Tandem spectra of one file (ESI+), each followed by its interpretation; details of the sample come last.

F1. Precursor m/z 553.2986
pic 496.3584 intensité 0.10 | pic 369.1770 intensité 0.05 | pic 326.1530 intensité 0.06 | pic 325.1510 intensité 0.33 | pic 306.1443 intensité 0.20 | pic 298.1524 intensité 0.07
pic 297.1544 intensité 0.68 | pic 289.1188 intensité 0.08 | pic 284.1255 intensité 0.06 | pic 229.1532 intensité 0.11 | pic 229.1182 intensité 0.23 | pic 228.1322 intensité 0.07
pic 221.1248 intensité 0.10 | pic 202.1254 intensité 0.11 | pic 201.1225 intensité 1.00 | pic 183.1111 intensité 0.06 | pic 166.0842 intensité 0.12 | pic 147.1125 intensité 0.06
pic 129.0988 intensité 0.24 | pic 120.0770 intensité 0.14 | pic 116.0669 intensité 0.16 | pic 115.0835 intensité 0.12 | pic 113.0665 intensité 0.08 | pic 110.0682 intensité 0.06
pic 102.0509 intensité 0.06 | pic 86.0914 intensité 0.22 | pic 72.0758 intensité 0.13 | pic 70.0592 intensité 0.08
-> Ion formula probably C25H41N6O8+. The call may need more than this one scan. RT = 238 s.
Peak formulas, by exact mass: 306.1443 C15H20N3O4+ | 289.1188 C16H13N6+ | 229.1532 C11H21N2O3+ | 201.1225 C9H17N2O3+ | 166.0842 C7H10N4O+• | 147.1125 C6H15N2O2+

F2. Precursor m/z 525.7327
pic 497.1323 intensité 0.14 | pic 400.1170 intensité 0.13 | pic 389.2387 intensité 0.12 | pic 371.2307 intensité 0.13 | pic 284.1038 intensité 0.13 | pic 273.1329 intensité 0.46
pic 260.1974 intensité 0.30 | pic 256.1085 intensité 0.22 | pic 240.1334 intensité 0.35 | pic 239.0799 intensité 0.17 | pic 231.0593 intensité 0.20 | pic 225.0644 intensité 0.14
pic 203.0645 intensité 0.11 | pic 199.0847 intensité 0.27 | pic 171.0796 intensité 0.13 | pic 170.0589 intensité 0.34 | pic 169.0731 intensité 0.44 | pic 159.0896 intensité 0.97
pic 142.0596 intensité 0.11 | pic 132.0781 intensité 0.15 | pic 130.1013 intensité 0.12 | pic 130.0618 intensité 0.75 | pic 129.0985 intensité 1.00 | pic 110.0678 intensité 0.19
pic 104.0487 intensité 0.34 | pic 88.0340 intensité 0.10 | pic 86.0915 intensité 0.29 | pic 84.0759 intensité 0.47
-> Small ions: 104.0487 C7H6N+. Formula: undetermined. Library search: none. RT = 240 s

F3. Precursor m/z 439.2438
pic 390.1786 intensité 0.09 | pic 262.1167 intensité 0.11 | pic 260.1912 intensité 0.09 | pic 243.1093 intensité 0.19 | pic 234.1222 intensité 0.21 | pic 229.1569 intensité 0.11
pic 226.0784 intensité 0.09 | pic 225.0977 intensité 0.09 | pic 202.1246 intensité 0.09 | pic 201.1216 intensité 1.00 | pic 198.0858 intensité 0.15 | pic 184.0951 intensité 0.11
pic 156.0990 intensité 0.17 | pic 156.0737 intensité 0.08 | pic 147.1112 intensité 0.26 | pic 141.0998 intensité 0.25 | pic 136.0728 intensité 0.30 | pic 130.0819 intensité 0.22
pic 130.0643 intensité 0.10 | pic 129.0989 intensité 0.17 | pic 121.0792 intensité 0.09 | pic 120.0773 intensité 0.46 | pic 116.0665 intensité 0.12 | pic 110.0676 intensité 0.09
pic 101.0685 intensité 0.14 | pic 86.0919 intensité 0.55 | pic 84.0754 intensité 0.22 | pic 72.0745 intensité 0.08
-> Small ions: 130.0643 C9H8N+. Formula: undetermined. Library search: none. RT = 248 s

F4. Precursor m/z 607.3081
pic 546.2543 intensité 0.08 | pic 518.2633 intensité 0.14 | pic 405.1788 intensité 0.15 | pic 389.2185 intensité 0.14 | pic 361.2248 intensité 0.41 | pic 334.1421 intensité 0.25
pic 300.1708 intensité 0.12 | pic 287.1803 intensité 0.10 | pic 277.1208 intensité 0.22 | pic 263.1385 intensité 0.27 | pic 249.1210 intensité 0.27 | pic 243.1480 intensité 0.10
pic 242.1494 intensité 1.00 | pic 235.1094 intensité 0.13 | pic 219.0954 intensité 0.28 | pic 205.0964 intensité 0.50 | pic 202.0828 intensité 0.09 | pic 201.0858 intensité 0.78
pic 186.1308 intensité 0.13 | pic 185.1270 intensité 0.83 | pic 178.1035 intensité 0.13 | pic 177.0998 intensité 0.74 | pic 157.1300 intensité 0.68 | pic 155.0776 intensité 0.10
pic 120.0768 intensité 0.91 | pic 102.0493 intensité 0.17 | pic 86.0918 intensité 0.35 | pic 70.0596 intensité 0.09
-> Ion C28H43N6O9+, likely [M+H]+ of C28H42N6O9; structure open. RT = 235 s.
Chance of each structure for C28H42N6O9 [M+H]+: CC(C)CC(NC(=O)C(C)N)C(=O)NCC(=O)NC(Cc1ccccc1)C(=O)NC(CCC(=O)O)C(=O)NC(C)C(=O)O (in silico): 0.11 | none of these: 0.89
Peak formulas, by exact mass: 546.2543 C26H36N5O8+ (C2H7NO lost) | 518.2633 C28H34N6O4+• | 405.1788 C21H27NO7+• | 277.1208 C19H17O2+ | 263.1385 C14H19N2O3+ | 243.1480 C15H19N2O+ | 242.1494 C11H20N3O3+ | 235.1094 C15H13N3+• | 205.0964 C11H13N2O2+ | 201.0858 C8H13N2O4+ | 185.1270 C9H17N2O2+

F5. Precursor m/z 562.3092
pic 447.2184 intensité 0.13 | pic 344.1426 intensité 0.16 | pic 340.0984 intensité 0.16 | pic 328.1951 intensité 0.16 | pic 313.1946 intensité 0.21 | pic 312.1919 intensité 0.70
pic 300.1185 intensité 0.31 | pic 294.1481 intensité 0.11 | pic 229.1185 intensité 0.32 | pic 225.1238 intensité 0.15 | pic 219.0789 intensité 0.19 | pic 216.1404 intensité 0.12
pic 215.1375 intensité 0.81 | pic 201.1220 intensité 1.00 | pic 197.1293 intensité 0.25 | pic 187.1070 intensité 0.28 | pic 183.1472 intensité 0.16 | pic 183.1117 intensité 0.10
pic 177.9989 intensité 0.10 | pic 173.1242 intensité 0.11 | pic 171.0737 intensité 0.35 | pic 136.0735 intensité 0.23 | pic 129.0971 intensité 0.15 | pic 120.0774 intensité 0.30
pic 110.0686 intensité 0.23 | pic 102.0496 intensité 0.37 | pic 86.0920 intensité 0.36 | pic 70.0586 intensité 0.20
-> Ion formula probably C24H44N5O10+. A better scan would help confirm this. RT = 229 s.
Peak formulas, by exact mass: 447.2184 C19H33N3O9+• | 340.0984 C10H18N3O10+ | 328.1951 C13H30NO8+ | 312.1919 C15H26N3O4+ | 300.1185 C12H18N3O6+ | 294.1481 C19H20NO2+ | 229.1185 C10H17N2O4+ | 219.0789 C16H11O+ | 215.1375 C10H19N2O3+ | 201.1220 C9H17N2O3+ | 187.1070 C8H15N2O3+ | 183.1117 C9H15N2O2+ | 171.0737 C5H9N5O2+•

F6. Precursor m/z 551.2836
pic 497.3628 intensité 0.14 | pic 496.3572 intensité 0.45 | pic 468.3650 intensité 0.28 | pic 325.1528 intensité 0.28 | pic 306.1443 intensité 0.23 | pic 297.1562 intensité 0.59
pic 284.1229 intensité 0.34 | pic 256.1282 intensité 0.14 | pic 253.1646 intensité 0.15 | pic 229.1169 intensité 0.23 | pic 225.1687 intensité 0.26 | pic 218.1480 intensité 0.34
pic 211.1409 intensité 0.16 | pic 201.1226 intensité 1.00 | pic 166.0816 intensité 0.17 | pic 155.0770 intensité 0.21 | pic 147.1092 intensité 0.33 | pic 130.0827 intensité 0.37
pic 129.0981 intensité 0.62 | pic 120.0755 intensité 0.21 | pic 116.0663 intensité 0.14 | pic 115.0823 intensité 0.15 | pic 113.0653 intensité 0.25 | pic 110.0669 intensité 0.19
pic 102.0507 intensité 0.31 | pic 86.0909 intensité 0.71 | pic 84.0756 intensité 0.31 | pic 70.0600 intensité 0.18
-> Ion formula probably C25H39N6O8+. A better scan would help confirm this. RT = 239 s

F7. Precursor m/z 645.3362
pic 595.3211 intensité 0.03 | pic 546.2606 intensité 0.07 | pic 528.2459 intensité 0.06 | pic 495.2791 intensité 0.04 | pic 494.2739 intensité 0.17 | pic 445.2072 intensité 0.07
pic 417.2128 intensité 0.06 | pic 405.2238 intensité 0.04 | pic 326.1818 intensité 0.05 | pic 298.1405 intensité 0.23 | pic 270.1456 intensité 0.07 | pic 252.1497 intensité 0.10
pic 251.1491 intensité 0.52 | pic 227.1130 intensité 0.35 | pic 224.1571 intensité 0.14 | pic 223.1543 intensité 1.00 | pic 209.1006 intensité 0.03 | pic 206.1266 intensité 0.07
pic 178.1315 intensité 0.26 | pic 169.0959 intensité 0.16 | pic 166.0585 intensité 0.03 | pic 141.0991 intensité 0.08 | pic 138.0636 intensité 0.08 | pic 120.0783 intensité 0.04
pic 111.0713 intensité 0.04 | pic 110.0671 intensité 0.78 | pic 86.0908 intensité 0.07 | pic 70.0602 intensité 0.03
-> Ion formula probably C30H45N8O8+. RT = 230 s.
Peak formulas, by exact mass: 445.2072 C22H29N4O6+ | 417.2128 C21H29N4O5+ | 405.2238 C19H29N6O4+ | 326.1818 C14H24N5O4+ | 298.1405 C14H16N7O+ | 270.1456 C13H16N7+ | 227.1130 C9H15N4O3+ | 169.0959 C8H13N2O2+

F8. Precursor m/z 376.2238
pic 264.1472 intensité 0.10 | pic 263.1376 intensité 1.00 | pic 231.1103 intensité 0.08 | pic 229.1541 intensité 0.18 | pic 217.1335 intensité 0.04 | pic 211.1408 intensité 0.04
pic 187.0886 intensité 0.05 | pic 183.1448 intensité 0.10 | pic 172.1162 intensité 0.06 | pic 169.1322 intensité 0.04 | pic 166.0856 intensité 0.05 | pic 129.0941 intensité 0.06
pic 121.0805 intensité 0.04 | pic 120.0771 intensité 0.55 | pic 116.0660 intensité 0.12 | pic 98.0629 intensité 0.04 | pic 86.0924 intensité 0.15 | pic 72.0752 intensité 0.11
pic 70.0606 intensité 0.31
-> Ion C20H30N3O4+, likely [M+H]+ of C20H29N3O4; structure open. RT = 245 s.
Chance of each structure for C20H29N3O4 [M+H]+: Ile-Pro-Phe, CCC(C)C(N)C(=O)N1CCCC1C(=O)NC(Cc1ccccc1)C(=O)O: 0.07 | Leu-Pro-Phe, CC(C)CC(N)C(=O)N1CCCC1C(=O)NC(Cc1ccccc1)C(=O)O: 0.06 | none of these: 0.87
Peak formulas, by exact mass: 263.1376 C14H19N2O3+ | 229.1541 C11H21N2O3+ | 217.1335 C13H17N2O+ | 169.1322 C9H17N2O+ | 166.0856 C9H12NO2+

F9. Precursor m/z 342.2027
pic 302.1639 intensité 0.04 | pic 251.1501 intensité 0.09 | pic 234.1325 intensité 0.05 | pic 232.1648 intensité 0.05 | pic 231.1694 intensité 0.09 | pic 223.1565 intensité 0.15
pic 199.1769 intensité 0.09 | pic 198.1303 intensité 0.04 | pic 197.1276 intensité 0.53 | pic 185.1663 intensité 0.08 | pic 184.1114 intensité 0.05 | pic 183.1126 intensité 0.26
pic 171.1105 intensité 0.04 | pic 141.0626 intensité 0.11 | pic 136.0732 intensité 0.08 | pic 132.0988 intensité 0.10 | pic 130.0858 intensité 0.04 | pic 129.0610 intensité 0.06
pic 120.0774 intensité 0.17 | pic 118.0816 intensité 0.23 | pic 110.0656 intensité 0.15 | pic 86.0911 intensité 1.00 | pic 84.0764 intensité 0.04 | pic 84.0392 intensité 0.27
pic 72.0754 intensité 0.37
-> Ion formula probably C16H28N3O5+. Another ion of the same compound would help confirm this. Much of the strong signal is not assigned to this ion. RT = 230 s

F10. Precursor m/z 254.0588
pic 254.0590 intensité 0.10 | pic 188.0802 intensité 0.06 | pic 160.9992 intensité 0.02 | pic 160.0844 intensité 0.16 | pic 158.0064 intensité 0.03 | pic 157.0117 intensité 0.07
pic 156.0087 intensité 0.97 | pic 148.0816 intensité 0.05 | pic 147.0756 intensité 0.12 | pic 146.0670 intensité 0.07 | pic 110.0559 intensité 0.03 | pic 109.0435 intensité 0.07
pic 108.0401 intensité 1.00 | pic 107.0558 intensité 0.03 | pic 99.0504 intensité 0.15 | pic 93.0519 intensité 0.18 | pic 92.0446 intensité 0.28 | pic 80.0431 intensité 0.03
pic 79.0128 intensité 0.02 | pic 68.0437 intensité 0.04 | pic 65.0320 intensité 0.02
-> Ion formula probably C10H12N3O3S+. A better scan would help confirm this. RT = 232 s

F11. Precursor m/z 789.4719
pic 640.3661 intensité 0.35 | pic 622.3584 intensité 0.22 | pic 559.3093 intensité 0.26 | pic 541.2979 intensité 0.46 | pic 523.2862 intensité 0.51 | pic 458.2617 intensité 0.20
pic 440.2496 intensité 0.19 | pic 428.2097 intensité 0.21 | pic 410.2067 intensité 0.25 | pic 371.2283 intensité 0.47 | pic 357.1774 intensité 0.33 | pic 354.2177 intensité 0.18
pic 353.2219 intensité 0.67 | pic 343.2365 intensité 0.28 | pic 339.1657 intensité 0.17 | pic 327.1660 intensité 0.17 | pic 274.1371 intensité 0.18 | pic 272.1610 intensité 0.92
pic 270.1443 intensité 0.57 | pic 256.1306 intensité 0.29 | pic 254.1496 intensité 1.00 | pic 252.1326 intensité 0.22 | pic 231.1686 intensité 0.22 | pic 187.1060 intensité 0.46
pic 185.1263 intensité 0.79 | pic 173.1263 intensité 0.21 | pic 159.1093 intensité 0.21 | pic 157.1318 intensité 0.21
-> [M+H]+ of C35H64N8O12; a weak lead is CC(C)CC(N)C(=O)NC(C)C(=O)NC(CO)C(=O)NC(C(=O)NC(CO)C(=O)NC(C(=O)NC(C(=O)NC(CC(C)C)C(=O)O)C(C)C)C(C)O)C(C)C or something close to it. RT = 252 s.
Chance of each structure for C35H64N8O12 [M+H]+: CC(C)CC(N)C(=O)NC(C)C(=O)NC(CO)C(=O)NC(C(=O)NC(CO)C(=O)NC(C(=O)NC(C(=O)NC(CC(C)C)C(=O)O)C(C)C)C(C)O)C(C)C: 0.36 | none of these: 0.64
Peak formulas, by exact mass: 458.2617 C22H38N2O8+• | 353.2219 C22H29N2O2+ | 343.2365 C21H31N2O2+ | 274.1371 C9H18N6O4+• | 272.1610 C13H18N7+ | 256.1306 C12H14N7+ | 254.1496 C12H20N3O3+

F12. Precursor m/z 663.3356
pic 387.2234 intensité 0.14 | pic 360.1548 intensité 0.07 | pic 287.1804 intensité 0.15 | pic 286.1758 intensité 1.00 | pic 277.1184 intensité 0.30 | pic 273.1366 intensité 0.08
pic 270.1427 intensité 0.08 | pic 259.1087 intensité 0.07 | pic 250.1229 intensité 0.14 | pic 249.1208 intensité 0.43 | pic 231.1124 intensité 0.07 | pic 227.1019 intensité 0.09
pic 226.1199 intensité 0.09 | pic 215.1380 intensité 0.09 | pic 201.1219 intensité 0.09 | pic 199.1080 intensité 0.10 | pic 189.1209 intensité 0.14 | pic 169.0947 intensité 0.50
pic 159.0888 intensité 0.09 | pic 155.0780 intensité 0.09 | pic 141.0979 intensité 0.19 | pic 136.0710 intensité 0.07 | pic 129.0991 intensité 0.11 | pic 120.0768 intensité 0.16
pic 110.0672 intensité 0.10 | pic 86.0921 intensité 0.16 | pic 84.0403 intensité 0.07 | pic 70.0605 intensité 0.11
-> Ion C31H47N6O10+, likely [M+H]+ of C31H46N6O10; structure open. RT = 229 s.
Chance of each structure for C31H46N6O10 [M+H]+: CC(NC(=O)C1CCCN1C(=O)C(NC(=O)C(Cc1ccccc1)NC(=O)C(N)CCC(=O)O)C(C)O)C(=O)NC(C(=O)O)C(C)C (in silico): 0.19 | none of these: 0.81
Peak formulas, by exact mass: 387.2234 C17H31N4O6+ | 360.1548 C18H22N3O5+ | 286.1758 C13H24N3O4+ | 231.1124 C13H15N2O2+ | 227.1019 C10H15N2O4+ | 215.1380 C10H19N2O3+ | 201.1219 C9H17N2O3+ | 199.1080 C9H15N2O3+ | 169.0947 C6H11N5O+• | 136.0710 C3H10N3O3+

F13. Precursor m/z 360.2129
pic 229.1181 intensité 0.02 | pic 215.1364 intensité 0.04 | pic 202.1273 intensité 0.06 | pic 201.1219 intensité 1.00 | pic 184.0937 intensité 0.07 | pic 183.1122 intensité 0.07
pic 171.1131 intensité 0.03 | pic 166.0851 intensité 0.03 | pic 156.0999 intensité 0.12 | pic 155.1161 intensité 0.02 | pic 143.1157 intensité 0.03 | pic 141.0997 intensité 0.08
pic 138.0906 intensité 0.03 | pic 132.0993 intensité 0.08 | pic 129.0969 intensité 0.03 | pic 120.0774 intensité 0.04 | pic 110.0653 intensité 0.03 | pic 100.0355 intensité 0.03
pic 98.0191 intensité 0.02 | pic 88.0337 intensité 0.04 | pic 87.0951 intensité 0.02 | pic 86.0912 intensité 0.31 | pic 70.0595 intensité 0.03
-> Ion C16H30N3O6+, likely [M+H]+ of C16H29N3O6; structure open. A better scan would help confirm this. RT = 225 s.
Peak formulas, by exact mass: 201.1219 C9H17N2O3+ | 183.1122 C9H15N2O2+

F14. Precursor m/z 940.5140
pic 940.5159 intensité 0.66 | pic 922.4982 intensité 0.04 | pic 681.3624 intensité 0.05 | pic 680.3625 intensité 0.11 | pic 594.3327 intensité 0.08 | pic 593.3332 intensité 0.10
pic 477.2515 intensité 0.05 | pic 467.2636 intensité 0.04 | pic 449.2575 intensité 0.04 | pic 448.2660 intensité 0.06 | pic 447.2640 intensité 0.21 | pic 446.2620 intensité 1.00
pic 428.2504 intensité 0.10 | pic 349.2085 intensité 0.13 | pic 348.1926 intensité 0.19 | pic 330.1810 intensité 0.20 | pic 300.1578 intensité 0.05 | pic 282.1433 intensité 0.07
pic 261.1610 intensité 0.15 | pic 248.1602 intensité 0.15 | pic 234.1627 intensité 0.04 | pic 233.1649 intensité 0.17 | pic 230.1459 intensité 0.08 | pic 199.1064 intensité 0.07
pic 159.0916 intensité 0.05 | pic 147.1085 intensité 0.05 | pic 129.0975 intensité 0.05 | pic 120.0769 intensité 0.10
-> Ion formula probably C46H70N9O12+. RT = 246 s.
Peak formulas, by exact mass: 940.5159 C46H70N9O12+ precursor | 922.4982 C46H68N9O11+ (H2O lost) | 681.3624 C39H53O10+ | 330.1810 C18H24N3O3+ | 300.1578 C18H22NO3+ | 282.1433 C13H20N3O4+ | 233.1649 C14H21N2O+ | 199.1064 C9H15N2O3+ | 159.0916 C10H11N2+

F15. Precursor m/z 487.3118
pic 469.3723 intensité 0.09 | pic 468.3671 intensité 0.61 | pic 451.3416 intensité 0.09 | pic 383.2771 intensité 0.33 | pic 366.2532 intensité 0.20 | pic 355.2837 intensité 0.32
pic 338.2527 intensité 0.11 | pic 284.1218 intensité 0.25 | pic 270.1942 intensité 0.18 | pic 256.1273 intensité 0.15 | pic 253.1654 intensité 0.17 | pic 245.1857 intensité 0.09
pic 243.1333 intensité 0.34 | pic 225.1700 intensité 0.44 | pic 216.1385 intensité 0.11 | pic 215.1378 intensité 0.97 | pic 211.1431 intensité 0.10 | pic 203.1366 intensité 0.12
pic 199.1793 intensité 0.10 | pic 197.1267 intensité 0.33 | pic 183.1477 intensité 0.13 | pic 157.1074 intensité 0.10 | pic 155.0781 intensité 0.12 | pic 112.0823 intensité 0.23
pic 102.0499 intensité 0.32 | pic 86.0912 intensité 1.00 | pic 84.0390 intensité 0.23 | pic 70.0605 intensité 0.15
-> Ion C23H43N4O7+, likely [M+H]+ of C23H42N4O7; structure open. RT = 263 s

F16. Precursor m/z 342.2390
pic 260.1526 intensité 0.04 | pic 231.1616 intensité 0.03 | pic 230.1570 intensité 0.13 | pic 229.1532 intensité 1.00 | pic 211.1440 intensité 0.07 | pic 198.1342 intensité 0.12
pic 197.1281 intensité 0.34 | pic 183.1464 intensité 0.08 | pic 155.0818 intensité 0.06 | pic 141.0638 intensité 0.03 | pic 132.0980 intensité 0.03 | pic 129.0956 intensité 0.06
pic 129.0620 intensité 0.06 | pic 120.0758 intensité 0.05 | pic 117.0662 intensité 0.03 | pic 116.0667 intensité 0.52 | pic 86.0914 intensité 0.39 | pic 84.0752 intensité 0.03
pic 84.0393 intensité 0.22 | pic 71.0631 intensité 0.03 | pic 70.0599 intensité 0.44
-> Likely diprotin A, CCC(C)C(N)C(=O)N1CCCC1C(=O)NC(C(=O)O)C(C)CC or a close isomer (C17H31N3O4, [M+H]+). Much of the strong signal is not assigned to this ion. RT = 224 s

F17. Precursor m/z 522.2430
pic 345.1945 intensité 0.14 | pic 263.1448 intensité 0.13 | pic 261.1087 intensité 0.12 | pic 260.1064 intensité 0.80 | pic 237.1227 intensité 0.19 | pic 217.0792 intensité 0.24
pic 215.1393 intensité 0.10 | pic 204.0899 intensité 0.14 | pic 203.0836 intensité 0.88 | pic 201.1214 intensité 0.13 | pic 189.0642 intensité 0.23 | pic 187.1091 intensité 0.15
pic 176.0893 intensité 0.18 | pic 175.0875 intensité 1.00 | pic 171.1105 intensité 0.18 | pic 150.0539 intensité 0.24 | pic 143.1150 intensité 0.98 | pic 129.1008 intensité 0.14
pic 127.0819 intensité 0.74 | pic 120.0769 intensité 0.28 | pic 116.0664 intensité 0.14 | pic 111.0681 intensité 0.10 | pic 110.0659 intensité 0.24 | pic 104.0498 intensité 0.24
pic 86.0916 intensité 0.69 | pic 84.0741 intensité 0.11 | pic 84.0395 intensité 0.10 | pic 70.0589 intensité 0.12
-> Ion formula probably C21H40N5O6S2+. RT = 231 s.
Peak formulas, by exact mass: 345.1945 C15H29N4O3S+ | 263.1448 C16H23OS+ | 237.1227 C12H17N2O3+ | 217.0792 C12H13N2S+ | 215.1393 C10H19N2O3+ | 203.0836 C8H15N2O2S+ | 187.1091 C11H13N3+• | 150.0539 C8H8NO2+ | 104.0498 C7H6N+

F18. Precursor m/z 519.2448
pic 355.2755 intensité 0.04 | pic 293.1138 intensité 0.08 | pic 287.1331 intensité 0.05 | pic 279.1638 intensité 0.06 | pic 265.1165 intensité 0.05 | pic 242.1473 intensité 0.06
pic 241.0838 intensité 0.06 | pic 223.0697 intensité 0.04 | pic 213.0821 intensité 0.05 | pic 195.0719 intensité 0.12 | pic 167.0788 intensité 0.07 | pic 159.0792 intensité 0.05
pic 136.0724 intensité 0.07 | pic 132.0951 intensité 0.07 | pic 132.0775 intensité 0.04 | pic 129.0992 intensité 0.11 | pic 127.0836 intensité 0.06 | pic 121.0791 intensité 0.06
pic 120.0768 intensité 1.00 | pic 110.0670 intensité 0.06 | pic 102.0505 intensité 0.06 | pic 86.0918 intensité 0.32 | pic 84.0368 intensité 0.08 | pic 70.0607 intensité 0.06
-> Ion C25H35N4O8+, likely [M+H]+ of C25H34N4O8; structure open. A better scan would help confirm this. RT = 264 s.
Chance of each structure for C25H34N4O8 [M+H]+: CC(C)CC(NC(=O)C(Cc1ccccc1)NC(=O)C(CCC(=O)O)NC(=O)C1CCC(=O)N1)C(=O)O (in silico): 0.14 | none of these: 0.86
Peak formulas, by exact mass: 287.1331 C11H19N4O5+ | 265.1165 C13H17N2O4+ | 213.0821 C4H13N4O6+ | 195.0719 C4H11N4O5+ | 159.0792 C11H11O+

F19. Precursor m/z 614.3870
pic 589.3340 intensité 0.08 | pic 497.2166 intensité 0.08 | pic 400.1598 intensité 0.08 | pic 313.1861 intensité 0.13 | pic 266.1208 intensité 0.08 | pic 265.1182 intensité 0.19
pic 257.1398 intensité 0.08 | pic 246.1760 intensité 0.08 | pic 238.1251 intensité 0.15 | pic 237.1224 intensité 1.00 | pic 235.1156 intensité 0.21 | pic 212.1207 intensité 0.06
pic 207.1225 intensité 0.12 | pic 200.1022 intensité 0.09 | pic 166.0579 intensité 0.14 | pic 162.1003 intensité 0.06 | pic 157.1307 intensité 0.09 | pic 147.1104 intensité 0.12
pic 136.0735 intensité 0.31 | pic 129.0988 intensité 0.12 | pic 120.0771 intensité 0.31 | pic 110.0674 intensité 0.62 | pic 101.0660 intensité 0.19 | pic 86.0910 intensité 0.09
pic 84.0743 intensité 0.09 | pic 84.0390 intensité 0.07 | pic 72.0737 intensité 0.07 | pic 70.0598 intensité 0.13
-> Ion C28H52N7O8+, likely [M+H]+ of C28H51N7O8; structure open. A better scan would help confirm this. RT = 241 s.
Peak formulas, by exact mass: 257.1398 C14H17N4O+ | 237.1224 C12H17N2O3+ | 200.1022 C8H14N3O3+

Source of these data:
Species: Homo sapiens
Mass spectrometer: maXis
Clinical group: cystic fibrosis
Method: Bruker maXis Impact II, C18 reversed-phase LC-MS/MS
Material: sputum
Extract: ethyl acetate and methanol
Project: Longitudinal CF Sputum Samples
Tags: Cystic Fibrosis
